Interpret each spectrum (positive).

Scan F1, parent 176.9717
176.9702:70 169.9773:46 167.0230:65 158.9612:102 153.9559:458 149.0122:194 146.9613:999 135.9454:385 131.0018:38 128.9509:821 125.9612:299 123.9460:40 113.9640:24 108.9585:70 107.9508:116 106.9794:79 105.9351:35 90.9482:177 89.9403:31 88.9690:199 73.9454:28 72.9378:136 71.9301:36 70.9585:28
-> Reads as inorganic or metal-containing ion. Confidence 0.80. It comes off at 186 s.

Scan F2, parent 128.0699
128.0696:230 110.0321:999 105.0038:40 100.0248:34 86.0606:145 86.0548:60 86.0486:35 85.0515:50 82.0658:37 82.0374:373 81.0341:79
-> Mass differences fit C2H2O to 86.0606. By mass alone: 86.0606 C4H8NO+, 81.0341 C5H5O+. Formula: undetermined. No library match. It comes off at 186 s.

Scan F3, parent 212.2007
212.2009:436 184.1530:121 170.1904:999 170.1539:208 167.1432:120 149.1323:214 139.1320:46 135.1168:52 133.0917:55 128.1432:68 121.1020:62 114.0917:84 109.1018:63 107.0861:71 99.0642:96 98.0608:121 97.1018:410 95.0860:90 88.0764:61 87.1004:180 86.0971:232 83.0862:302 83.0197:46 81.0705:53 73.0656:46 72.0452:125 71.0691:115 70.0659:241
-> Ion C13H26NO+, likely [M+H]+ of C13H25NO; structure open. Confidence 0.81. It comes off at 187 s.
Ranked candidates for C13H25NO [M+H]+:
- N-undec-10-enylacetamide, C=CCCCCCCCCCNC(C)=O, p=13%
- something else, p=87%
Peak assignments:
- 70.0659 = C4H8N+
- 72.0452 = C3H6NO+
- 73.0656 = C4H9O+
- 81.0705 = C6H9+
- 83.0862 = C6H11+
- 86.0971 = C5H12N+
- 88.0764 = C4H10NO+
- 95.0860 = C7H11+
- 97.1018 = C7H13+
- 98.0608 = C5H8NO+
- 107.0861 = C8H11+
- 109.1018 = C8H13+
- 114.0917 = C6H12NO+ (C7H14 lost)
- 128.1432 = C8H18N+ (C5H8O lost)
- 135.1168 = C10H15+ (C3H11NO lost)
- 149.1323 = C11H17+ (C2H9NO lost)
- 167.1432 = C11H19O+ (C2H7N lost)
- 170.1539 = C10H20NO+ (C3H6 lost)
- 170.1904 = C11H24N+ (C2H2O lost)
- 212.2009 = C13H26NO+ precursor

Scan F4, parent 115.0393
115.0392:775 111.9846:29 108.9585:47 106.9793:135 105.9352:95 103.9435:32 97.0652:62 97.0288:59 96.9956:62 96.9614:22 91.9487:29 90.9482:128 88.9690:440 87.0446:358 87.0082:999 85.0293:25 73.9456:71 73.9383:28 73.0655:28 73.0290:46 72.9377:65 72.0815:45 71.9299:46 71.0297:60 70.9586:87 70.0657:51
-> Ion formula probably C5H7O3+. This spectrum alone may not be enough to confirm it. Confidence 0.59. It comes off at 188 s.
Peak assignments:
- 73.0290 = C3H5O2+ (C2H2O lost)
- 87.0082 = C3H3O3+ (C2H4 lost)
- 87.0446 = C4H7O2+ (CO lost)
- 97.0288 = C5H5O2+ (H2O lost)
- 115.0392 = C5H7O3+ precursor

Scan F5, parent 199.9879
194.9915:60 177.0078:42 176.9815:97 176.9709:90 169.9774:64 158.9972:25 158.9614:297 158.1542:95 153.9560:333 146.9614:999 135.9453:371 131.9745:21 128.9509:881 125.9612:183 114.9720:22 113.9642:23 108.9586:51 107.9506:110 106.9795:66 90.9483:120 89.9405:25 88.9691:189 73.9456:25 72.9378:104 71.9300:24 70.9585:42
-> Reads as inorganic or metal-containing ion. Confidence 0.80. It comes off at 188 s.

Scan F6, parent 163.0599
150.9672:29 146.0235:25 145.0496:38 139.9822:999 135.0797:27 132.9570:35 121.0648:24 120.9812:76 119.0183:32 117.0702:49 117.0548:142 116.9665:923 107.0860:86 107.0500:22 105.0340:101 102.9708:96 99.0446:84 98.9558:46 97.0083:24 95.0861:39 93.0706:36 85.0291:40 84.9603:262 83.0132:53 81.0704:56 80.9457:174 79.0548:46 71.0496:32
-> Ion formula probably C6H11O5+. Much of the strong signal is not assigned to this ion. It comes off at 190 s.

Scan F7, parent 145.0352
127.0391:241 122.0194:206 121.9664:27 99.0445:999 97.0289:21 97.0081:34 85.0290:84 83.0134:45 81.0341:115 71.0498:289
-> Formula: undetermined. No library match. It comes off at 191 s.

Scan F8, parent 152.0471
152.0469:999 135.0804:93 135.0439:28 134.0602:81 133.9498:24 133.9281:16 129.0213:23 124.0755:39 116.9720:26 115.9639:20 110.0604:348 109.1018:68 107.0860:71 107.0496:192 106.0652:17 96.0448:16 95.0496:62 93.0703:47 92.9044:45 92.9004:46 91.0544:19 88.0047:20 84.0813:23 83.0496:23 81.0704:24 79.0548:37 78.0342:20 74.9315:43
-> By mass alone: 107.0496 C7H7O+, 95.0496 C6H7O+, 91.0544 C7H7+, 84.0813 C5H10N+, 83.0496 C5H7O+, 79.0548 C6H7+, 78.0342 C5H4N+. Formula: undetermined. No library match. It comes off at 191 s.

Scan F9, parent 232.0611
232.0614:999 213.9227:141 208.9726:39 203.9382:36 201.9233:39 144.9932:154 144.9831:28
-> [M+Na]+ of C7H15NO4S: 3[N-Morpholino]propane sulfonic acid, O=S(=O)(O)CCCN1CCOCC1, or an isomer much like it. It comes off at 193 s.

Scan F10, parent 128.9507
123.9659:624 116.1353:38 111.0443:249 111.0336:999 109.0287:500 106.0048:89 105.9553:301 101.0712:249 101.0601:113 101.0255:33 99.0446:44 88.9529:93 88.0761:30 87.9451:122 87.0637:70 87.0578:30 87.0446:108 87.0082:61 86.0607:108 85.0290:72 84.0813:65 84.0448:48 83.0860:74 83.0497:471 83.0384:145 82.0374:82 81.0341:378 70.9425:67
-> Formula: undetermined. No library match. It comes off at 194 s.

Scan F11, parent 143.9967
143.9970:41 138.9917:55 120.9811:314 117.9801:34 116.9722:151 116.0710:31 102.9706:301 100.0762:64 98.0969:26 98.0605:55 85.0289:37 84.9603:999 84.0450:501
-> Formula: undetermined. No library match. It comes off at 195 s.

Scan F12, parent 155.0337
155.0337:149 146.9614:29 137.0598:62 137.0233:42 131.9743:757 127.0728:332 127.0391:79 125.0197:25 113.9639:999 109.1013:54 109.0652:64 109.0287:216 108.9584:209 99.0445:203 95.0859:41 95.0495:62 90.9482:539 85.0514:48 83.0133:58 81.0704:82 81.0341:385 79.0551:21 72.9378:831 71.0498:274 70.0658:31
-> The ion is C7H7O4+. A better scan would help confirm this. Much of the strong signal is not assigned to this ion. It comes off at 196 s.

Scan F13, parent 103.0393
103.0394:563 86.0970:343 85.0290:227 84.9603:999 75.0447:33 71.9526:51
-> Mass differences fit H2O to 85.0290. By mass alone: 85.0290 C4H5O2+. Formula: undetermined. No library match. It comes off at 197 s.

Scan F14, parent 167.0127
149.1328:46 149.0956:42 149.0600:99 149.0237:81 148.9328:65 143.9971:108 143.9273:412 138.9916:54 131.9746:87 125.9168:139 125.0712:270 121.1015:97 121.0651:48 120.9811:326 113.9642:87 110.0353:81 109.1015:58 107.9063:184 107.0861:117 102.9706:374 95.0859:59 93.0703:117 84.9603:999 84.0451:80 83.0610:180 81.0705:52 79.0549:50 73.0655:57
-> Formula: undetermined. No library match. It comes off at 198 s.

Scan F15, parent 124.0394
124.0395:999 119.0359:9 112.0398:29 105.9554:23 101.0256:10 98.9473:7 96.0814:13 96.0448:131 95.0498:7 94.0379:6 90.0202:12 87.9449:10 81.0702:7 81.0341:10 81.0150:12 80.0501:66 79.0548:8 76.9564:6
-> Ion C6H6NO2+, likely [M+H]+ of C6H5NO2; structure open. Confidence 0.79. It comes off at 198 s.
Ranked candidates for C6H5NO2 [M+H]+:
- nicotinic acid, O=C(O)c1cccnc1, p=20%
- Isonicotinic acid, O=C(O)c1ccncc1, p=5%
- 1,4-dihydrofuro[3,4-b]pyrrol-6-one, O=C1OCc2cc[nH]c21, p=5%
- something else, p=70%
Peak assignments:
- 80.0501 = C5H6N+ (CO2 lost)
- 81.0341 = C5H5O+ (HNCO lost)
- 96.0448 = C5H6NO+ (CO lost)
- 124.0395 = C6H6NO2+ precursor

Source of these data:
Run type: blank
Method: UHPLC Q Exactive Orbitrap
Dataset: Ocean Sediments
